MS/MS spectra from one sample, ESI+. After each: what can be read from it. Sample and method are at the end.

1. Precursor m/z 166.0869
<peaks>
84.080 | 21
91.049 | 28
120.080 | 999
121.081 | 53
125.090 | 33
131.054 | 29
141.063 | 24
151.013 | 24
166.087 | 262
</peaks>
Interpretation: Tentatively Phenylalanine, NC(Cc1ccccc1)C(=O)O (C9H11NO2, [M+H]+). A better scan would help confirm this. Estimated probability 0.64. Retention 589 s.
Chance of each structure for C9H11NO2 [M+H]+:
- Phenylalanine, NC(Cc1ccccc1)C(=O)O 0.64
- other 0.36
Assigned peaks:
- 166.087 = C9H12NO2+ precursor
- 120.080 = C8H10N+ (loss of CH2O2)

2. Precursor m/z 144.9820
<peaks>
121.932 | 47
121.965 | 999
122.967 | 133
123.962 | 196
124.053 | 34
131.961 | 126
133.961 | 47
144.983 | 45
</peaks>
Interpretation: Reads as inorganic or metal-containing ion. Estimated probability 0.80. Retention 556 s.

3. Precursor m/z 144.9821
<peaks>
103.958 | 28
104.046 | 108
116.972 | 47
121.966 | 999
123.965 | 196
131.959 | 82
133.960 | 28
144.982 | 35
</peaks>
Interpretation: Reads as inorganic or metal-containing ion. Estimated probability 0.80. Retention 577 s.

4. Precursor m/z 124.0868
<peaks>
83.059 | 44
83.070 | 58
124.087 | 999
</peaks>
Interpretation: Best ion formula, uncertain: C6H10N3+. A better scan would help confirm this. Retention 511 s.

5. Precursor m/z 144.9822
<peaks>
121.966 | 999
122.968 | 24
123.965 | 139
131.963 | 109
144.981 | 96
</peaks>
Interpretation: Reads as inorganic or metal-containing ion. Estimated probability 0.80. Retention 600 s.

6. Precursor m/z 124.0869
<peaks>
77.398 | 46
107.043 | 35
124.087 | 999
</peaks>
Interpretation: The ion is C6H10N3+. A better scan would help confirm this. Retention 590 s.

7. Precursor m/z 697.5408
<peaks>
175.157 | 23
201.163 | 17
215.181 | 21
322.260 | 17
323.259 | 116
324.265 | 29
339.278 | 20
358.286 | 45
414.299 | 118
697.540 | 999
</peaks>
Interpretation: Unassigned. Retention 512 s.

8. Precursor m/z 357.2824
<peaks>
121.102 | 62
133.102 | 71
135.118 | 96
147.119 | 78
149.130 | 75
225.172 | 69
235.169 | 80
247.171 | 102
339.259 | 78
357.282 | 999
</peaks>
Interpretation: No confident match or formula. Retention 599 s.

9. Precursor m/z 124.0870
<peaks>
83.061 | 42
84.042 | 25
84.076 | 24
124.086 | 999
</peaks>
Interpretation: The ion is C6H10N3+. Retention 593 s.

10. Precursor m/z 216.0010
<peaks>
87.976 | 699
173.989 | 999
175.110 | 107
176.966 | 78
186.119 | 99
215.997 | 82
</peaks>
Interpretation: Best ion formula, uncertain: C8H11BrNO+. A better scan would help confirm this. Much of the strong signal is not assigned to this ion. Retention 568 s.

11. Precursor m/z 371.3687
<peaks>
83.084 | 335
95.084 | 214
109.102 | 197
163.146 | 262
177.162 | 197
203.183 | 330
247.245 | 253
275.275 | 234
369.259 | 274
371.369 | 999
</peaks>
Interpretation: Small ions: 83.084 C6H11+. Retention 572 s.

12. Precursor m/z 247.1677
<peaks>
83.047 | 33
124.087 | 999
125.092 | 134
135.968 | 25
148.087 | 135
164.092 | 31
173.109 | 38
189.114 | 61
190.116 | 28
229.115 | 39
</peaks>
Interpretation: Best ion formula, uncertain: C12H19N6+. Estimated probability 0.74. Retention 601 s.
Assigned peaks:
- 148.087 = C8H10N3+ (loss of C4H9N3)
- 124.087 = C6H10N3+

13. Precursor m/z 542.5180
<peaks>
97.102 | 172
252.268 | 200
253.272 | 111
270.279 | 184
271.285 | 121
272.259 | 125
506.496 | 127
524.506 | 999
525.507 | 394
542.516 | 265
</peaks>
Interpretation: Losses from the precursor: H2O to 524.506, 2 H2O to 506.496. Small ions: 97.102 C7H13+. Retention 546 s.

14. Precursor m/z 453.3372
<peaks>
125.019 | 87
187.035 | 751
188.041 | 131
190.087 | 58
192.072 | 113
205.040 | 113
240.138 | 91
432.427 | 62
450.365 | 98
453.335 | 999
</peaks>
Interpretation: Best ion formula, uncertain: C30H45O3+. A better scan would help confirm this. Much of the strong signal is not assigned to this ion. Retention 532 s.

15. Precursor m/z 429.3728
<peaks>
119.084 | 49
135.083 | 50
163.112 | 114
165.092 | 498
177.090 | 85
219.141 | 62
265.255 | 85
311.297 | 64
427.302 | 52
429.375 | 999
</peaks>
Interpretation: Small ions: 163.112 C11H15O+, 119.084 C9H11+. Retention 532 s.

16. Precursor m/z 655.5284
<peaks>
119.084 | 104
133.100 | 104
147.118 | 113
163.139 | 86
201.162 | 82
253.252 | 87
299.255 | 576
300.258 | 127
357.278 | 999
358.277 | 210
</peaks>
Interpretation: Best ion formula, uncertain: C42H71O5+. Retention 503 s.

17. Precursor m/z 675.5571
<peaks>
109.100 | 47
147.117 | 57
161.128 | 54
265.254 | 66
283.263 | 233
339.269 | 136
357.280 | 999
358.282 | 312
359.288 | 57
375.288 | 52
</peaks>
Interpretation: Best ion formula, uncertain: C42H75O6+. A better scan would help confirm this. Retention 510 s.

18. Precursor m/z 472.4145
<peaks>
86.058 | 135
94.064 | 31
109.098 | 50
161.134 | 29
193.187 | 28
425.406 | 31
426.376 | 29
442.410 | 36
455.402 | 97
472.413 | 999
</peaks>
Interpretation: Best ion formula, uncertain: C31H54NO2+. A better scan would help confirm this. Retention 520 s.

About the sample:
Species: Homo sapiens
Acquired on: maXis
Study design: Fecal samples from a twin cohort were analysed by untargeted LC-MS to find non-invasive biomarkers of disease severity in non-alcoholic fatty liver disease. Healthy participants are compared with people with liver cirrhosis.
Extract: methanol-water (1:1)
Material: feces
Clinical group: liver cirrhosis
Method: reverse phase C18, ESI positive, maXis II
Dataset: twin study
Repository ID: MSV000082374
